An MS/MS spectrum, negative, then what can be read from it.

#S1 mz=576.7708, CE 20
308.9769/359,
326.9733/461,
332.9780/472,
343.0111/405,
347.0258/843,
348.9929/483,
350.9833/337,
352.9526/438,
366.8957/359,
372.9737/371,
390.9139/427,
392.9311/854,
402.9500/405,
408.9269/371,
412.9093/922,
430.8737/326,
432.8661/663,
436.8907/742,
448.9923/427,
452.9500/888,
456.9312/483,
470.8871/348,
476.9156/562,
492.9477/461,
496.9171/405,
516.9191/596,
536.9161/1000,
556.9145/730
Reads as inorganic or metal-containing ion. tR 15.6 min.

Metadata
Sample origin: Mus musculus
Instrument: ABI Sciex 5500 QTrap
Run details: genotype: wild type; time: embryonic day 18.5; material: embryonic eye lens; method: precursor scan 283, negative mode, C18; sample source: Eye lens tissue; chromatography: Reversed phase; Thermo Accucore C18 (100 x 4.6mm, 2um)
Dataset: Deficiency in glutathione peroxidase 4 (GPX4) results in abnormal lens development and newborn cataract
Accession: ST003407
